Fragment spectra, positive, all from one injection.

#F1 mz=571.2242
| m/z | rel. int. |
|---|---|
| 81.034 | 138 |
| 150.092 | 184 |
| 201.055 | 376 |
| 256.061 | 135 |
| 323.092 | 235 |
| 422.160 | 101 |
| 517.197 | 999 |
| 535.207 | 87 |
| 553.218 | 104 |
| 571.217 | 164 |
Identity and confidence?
Fragments with one fitting formula: 150.092 C9H12NO+, 81.034 C5H5O+. It comes off at 252 s.

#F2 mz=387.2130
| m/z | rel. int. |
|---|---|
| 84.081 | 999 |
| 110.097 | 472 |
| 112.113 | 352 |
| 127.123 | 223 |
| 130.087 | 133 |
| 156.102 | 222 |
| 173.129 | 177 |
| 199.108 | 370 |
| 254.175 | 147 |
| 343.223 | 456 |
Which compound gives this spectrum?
Mass differences fit CO2 to 343.223. Candidate ion formulas, none certain: C18H31N2O7+ (score 0.58, explains 100%). The first would be C18H30N2O7 as [M+H]+. Under C18H31N2O7+: main product ions: 343.223 C17H31N2O5+, 254.175 C14H24NO3+, 199.108 C9H15N2O3+, 173.129 C8H17N2O2+, 156.102 C8H14NO2+, 130.087 C6H12NO2+, 127.123 C7H15N2+, 112.113 C7H14N+, 110.097 C7H12N+, 84.081 C5H10N+. It comes off at 252 s.

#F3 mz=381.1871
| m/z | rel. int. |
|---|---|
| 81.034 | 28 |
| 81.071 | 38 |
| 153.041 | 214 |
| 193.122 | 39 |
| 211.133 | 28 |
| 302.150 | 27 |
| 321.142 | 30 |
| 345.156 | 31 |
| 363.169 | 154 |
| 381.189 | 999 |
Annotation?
Fragments with one fitting formula: 81.071 C6H9+, 81.034 C5H5O+. It comes off at 253 s.

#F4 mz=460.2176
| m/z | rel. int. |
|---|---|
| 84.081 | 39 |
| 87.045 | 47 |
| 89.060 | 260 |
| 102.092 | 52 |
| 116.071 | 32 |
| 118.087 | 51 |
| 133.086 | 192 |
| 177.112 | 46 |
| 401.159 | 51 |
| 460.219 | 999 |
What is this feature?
Candidate ion formulas, none certain: C21H34NO10+ (score 0.75, explains 80%). Under C21H34NO10+: assigned ions: 177.112 C8H17O4+, 133.086 C6H13O3+, 89.060 C4H9O2+, 87.045 C4H7O2+. It comes off at 254 s.

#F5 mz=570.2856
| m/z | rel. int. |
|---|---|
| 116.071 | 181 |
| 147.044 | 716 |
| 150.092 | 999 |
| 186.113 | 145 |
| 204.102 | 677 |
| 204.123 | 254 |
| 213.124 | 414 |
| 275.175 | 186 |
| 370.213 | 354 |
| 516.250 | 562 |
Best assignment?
Fragments with one fitting formula: 150.092 C9H12NO+, 116.071 C5H10NO2+. Candidate ion formulas, none certain: C27H44N3O8S+ (score 0.22, explains 100%). It comes off at 255 s.

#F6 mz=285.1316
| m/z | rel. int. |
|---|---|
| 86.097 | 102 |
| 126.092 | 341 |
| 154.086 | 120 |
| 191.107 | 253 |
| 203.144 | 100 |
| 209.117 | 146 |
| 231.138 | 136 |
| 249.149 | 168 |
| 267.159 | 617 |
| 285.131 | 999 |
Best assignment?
Fragments with one fitting formula: 126.092 C7H12NO+, 86.097 C5H12N+. Often a marker: 86.097 (leucine or isoleucine immonium); isomers are possible. It comes off at 256 s.

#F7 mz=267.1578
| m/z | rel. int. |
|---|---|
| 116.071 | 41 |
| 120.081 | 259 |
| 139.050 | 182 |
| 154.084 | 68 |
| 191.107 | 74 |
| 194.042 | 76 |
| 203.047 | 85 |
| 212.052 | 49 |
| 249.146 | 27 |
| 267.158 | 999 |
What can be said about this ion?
Fragments with one fitting formula: 120.081 C8H10N+, 116.071 C5H10NO2+. Often a marker: 120.081 (phenylalanine immonium); isomers are possible. It comes off at 256 s.

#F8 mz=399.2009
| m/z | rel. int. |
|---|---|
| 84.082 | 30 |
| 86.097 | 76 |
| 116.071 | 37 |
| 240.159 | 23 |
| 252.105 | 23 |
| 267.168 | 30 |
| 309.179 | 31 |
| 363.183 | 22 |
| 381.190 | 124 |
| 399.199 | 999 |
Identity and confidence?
Mass differences fit H2O to 381.190. Fragments with one fitting formula: 116.071 C5H10NO2+, 86.097 C5H12N+, 84.082 C5H10N+. Often a marker: 86.097 (leucine or isoleucine immonium), 84.082 (lysine or pipecolate immonium); isomers are possible. It comes off at 257 s.

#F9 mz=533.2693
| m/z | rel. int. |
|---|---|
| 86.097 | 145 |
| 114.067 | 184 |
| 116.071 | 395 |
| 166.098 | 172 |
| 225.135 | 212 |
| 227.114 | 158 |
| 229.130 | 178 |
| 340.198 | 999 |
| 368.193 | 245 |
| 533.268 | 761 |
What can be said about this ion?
Fragments with one fitting formula: 166.098 C8H12N3O+, 116.071 C5H10NO2+, 86.097 C5H12N+. It comes off at 257 s.

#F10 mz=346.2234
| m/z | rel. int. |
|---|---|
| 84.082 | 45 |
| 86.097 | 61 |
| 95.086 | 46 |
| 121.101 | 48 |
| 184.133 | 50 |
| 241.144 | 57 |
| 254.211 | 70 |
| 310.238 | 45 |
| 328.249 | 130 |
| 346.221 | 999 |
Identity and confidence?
Ion formula probably C17H32NO6+. A better scan would help confirm this. (p = 0.60). It comes off at 257 s.
Fragment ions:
- 346.221 C17H32NO6+ precursor
- 254.211 C15H28NO2+ (C2H4O4 lost)
- 241.144 C13H21O4+
- 184.133 C10H18NO2+
- 121.101 C9H13+
- 95.086 C7H11+
- 86.097 C5H12N+
- 84.082 C5H10N+

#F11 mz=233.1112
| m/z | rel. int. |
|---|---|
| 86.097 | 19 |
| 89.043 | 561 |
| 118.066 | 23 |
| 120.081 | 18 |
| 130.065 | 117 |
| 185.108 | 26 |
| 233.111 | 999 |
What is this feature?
Ion formula probably C13H17N2S+. (p = 0.74). It comes off at 258 s.
Fragment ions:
- 233.111 C13H17N2S+ precursor
- 185.108 C12H13N2+ (CH4S lost)
- 130.065 C9H8N+
- 118.066 C8H8N+
- 89.043 C4H9S+
Candidates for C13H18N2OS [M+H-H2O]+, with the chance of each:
- 3-(4-aminophenyl)-N-(3-methylsulfanylpropyl)prop-2-enamide, CSCCCNC(=O)C=Cc1ccc(N)cc1 0.15
- CSCCCNC(=O)C1Cc2ccccc2N1 0.08
- not listed 0.77

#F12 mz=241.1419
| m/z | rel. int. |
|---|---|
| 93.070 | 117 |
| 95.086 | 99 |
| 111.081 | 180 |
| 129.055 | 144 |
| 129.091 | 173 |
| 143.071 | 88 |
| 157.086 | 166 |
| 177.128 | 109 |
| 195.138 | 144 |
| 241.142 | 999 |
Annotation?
Fragments with one fitting formula: 157.086 C8H13O3+, 143.071 C7H11O3+, 129.091 C7H13O2+, 129.055 C6H9O3+, 111.081 C7H11O+. It comes off at 259 s.

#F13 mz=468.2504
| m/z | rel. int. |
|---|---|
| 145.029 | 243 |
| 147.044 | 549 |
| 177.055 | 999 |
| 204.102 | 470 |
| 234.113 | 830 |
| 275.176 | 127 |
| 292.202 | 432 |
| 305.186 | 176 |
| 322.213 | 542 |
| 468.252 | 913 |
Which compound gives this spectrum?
[M+H]+ of C26H33N3O5; a weak lead is COc1cc(C=CC(=O)NCCCCN(CCCN)C(=O)C=Cc2ccc(O)cc2)ccc1O or something close to it. Likely class: Cinnamic acids and derivatives. (p = 0.52). It comes off at 260 s.
Fragment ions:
- 468.252 C26H34N3O5+ precursor
- 322.213 C17H28N3O3+
- 305.186 C17H25N2O3+
- 292.202 C16H26N3O2+
- 275.176 C16H23N2O2+
- 234.113 C13H16NO3+
- 204.102 C12H14NO2+
- 177.055 C10H9O3+
- 147.044 C9H7O2+
- 145.029 C9H5O2+
Candidates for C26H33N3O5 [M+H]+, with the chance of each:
- COc1cc(C=CC(=O)NCCCCN(CCCN)C(=O)C=Cc2ccc(O)cc2)ccc1O 0.12
- COc1cc(C=CC(=O)NCCCCNCCCNC(=O)C=Cc2ccc(O)cc2)ccc1O 0.11
- COc1cc(C=CC(=O)N(CCCCN)CCCNC(=O)C=Cc2ccc(O)cc2)ccc1O 0.10
- COc1cc(C=CC(=O)NCCCNCCCCNC(=O)C=Cc2ccc(O)cc2)ccc1O 0.05
- not listed 0.62

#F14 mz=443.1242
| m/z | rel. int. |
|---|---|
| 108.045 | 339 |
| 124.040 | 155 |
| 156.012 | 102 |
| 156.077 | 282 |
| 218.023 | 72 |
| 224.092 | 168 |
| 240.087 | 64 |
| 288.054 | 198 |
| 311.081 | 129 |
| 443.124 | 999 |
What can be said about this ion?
Mass differences fit C5H8O4 to 311.081. Fragments with one fitting formula: 156.077 C6H10N3O2+, 124.040 C6H6NO2+, 108.045 C6H6NO+. Candidate ion formulas, none certain: C17H23N4O8S+ (score 0.25, explains 100%). It comes off at 261 s.

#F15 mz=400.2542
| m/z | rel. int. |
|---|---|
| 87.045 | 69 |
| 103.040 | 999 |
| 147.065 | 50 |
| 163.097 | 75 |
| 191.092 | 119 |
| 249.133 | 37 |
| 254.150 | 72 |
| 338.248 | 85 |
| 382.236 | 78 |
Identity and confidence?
Candidate ion formulas, none certain: C17H38NO9+ (score 0.53, explains 69%). Under C17H38NO9+: peaks explained: 191.092 C8H15O5+, 163.097 C7H15O4+, 147.065 C6H11O4+, 103.040 C4H7O3+, 87.045 C4H7O2+. It comes off at 263 s.

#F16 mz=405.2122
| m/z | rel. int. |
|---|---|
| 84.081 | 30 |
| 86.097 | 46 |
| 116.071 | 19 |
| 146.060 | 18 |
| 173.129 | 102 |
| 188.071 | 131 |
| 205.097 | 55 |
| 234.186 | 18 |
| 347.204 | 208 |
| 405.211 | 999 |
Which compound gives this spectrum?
Fragments with one fitting formula: 116.071 C5H10NO2+, 86.097 C5H12N+, 84.081 C5H10N+. Often a marker: 86.097 (leucine or isoleucine immonium); isomers are possible. It comes off at 263 s.

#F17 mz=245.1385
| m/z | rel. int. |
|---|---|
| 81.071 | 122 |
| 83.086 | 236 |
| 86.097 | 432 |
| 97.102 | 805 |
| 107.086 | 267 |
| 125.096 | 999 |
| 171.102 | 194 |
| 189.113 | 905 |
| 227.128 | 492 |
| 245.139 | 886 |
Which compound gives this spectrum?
Mass differences fit H2O to 227.128, C6H10O5 to 83.086. Fragments with one fitting formula: 171.102 C9H15O3+, 125.096 C8H13O+, 107.086 C8H11+, 97.102 C7H13+, 86.097 C5H12N+, 83.086 C6H11+, 81.071 C6H9+. Often a marker: 86.097 (leucine or isoleucine immonium); isomers are possible. It comes off at 264 s.

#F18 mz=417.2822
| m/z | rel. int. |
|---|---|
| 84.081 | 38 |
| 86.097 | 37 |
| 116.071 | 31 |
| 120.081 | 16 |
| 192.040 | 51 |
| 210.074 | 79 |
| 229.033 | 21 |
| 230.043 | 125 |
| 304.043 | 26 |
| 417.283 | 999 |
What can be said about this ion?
Fragments with one fitting formula: 120.081 C8H10N+, 116.071 C5H10NO2+, 86.097 C5H12N+, 84.081 C5H10N+. Often a marker: 86.097 (leucine or isoleucine immonium), 84.081 (lysine or pipecolate immonium); isomers are possible. It comes off at 265 s.

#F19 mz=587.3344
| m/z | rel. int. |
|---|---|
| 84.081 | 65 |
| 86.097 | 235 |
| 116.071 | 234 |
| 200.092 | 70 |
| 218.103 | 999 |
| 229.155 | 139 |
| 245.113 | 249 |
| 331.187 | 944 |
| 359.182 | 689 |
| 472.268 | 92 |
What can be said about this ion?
Fragments with one fitting formula: 116.071 C5H10NO2+, 86.097 C5H12N+, 84.081 C5H10N+. Often a marker: 86.097 (leucine or isoleucine immonium); isomers are possible. Candidate ion formulas, none certain: C32H47N2O8+ (score 0.17, explains 93%). It comes off at 267 s.

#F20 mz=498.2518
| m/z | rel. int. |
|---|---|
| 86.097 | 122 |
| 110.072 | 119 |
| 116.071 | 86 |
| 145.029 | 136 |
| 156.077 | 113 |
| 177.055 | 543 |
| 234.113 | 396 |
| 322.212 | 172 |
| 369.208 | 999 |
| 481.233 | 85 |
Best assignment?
Fragments with one fitting formula: 156.077 C6H10N3O2+, 116.071 C5H10NO2+, 86.097 C5H12N+. It comes off at 270 s.

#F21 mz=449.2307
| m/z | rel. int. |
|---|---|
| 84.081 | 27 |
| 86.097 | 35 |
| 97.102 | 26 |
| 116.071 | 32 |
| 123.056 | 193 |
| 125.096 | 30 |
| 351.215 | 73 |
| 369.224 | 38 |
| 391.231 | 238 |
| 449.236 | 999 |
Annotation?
Fragments with one fitting formula: 125.096 C8H13O+, 123.056 C6H7N2O+, 116.071 C5H10NO2+, 97.102 C7H13+, 86.097 C5H12N+, 84.081 C5H10N+. It comes off at 272 s.

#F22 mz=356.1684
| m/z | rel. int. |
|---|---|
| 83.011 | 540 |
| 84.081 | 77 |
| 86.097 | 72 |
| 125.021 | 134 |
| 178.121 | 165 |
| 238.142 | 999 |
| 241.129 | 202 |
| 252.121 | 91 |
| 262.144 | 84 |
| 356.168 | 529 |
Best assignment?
Fragments with one fitting formula: 86.097 C5H12N+, 84.081 C5H10N+. Candidate ion formulas, none certain: C15H27NNaO7+ (score 0.27, explains 90%). It comes off at 274 s.

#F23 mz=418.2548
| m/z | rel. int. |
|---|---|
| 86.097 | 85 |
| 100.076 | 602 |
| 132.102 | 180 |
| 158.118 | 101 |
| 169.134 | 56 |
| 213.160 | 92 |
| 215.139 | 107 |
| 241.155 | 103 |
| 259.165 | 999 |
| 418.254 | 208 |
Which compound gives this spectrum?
Ion formula probably C19H36N3O7+. (p = 0.58). It comes off at 275 s.
Fragment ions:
- 418.254 C19H36N3O7+ precursor
- 259.165 C12H23N2O4+
- 241.155 C12H21N2O3+
- 215.139 C10H19N2O3+
- 213.160 C11H21N2O2+
- 169.134 C9H17N2O+
- 158.118 C8H16NO2+
- 132.102 C6H14NO2+
- 100.076 C5H10NO+
- 86.097 C5H12N+

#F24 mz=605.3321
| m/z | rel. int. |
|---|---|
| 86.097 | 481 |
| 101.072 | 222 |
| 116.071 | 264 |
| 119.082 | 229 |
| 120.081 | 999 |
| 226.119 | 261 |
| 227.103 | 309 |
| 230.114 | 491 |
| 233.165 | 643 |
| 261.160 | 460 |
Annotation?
Fragments with one fitting formula: 120.081 C8H10N+, 119.082 C4H11N2O2+, 116.071 C5H10NO2+, 101.072 C4H9N2O+, 86.097 C5H12N+. Often a marker: 120.081 (phenylalanine immonium), 86.097 (leucine or isoleucine immonium); isomers are possible. It comes off at 278 s.

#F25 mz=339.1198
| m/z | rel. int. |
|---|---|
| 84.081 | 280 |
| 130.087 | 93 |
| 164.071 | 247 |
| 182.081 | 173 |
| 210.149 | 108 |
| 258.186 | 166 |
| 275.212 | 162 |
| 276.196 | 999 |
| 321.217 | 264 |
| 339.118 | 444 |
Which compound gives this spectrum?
Fragments with one fitting formula: 130.087 C6H12NO2+, 84.081 C5H10N+. Often a marker: 84.081 (lysine or pipecolate immonium); isomers are possible. It comes off at 280 s.

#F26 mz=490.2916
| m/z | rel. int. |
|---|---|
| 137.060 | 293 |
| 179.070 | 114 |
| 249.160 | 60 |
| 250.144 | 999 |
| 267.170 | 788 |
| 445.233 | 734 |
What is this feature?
Ion formula probably C26H40N3O6+. (p = 0.55). It comes off at 281 s.
Fragment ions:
- 445.233 C24H33N2O6+ (C2H7N lost)
- 267.170 C14H23N2O3+
- 250.144 C14H20NO3+
- 249.160 C14H21N2O2+
- 179.070 C10H11O3+
- 137.060 C8H9O2+

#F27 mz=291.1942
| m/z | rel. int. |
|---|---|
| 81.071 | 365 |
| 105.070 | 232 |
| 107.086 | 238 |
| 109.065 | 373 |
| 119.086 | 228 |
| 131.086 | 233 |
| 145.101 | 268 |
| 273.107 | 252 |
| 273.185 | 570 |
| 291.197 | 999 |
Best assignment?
Mass differences fit H2O to 273.185. Fragments with one fitting formula: 145.101 C11H13+, 131.086 C10H11+, 119.086 C9H11+, 109.065 C7H9O+, 107.086 C8H11+, 105.070 C8H9+, 81.071 C6H9+. It comes off at 283 s.

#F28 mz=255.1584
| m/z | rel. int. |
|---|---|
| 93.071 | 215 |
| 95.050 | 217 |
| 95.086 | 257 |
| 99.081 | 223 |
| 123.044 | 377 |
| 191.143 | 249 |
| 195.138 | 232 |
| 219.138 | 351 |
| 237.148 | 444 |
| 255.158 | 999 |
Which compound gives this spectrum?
Mass differences fit H2O to 237.148, 2 H2O to 219.138, C2H4O2 to 195.138, CH2O2 + H2O to 191.143. Fragments with one fitting formula: 123.044 C7H7O2+, 99.081 C6H11O+, 95.086 C7H11+, 95.050 C6H7O+, 93.071 C7H9+. It comes off at 284 s.

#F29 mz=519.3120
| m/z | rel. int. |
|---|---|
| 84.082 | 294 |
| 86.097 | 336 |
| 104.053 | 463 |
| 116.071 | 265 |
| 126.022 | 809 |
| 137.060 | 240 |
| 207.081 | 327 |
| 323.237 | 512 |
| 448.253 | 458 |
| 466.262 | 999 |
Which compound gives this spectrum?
Ion formula probably C25H47N2O7S+. A better scan would help confirm this. (p = 0.70). It comes off at 289 s.
Fragment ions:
- 466.262 C25H40NO5S+ (2 H2O + NH3 lost)
- 448.253 C25H38NO4S+ (H9NO3 lost)
- 137.060 C8H9O2+
- 126.022 C2H8NO3S+
- 116.071 C5H10NO2+
- 104.053 C4H10NS+
- 86.097 C5H12N+
- 84.082 C5H10N+
Candidates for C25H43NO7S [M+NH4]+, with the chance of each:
- CC(CC(=O)NCCS(=O)(=O)O)C1CCC2C3C(O)CC4CC(O)CCC4(C)C3CC(O)C12C 0.10
- CC(CC(=O)NCCS(=O)(=O)O)C1CCC2C3C(O)C(O)C4CC(O)CCC4(C)C3CCC12C (in silico) 0.08
- not listed 0.82

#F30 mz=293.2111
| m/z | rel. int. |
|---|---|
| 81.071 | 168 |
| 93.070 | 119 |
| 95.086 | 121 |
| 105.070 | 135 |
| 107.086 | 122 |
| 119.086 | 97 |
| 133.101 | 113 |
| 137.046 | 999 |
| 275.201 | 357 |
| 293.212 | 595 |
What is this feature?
Ion formula C18H29O3+; adduct and structure open. Likely class: Fatty Acyls. (p = 1.00). It comes off at 291 s.
Fragment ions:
- 293.212 C18H29O3+ precursor
- 275.201 C18H27O2+ (H2O lost)
- 133.101 C10H13+
- 119.086 C9H11+
- 107.086 C8H11+
- 105.070 C8H9+
- 95.086 C7H11+
- 93.070 C7H9+
- 81.071 C6H9+

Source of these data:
Source: Mus musculus
MS platform: Q Exactive
Study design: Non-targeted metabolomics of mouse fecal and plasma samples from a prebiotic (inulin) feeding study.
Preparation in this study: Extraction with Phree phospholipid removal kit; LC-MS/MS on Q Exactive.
Material: feces
Treatment: inulin prebiotic
Extract: Phree phospholipid removal kit
Data set: Plasma and Fecal Samples
MassIVE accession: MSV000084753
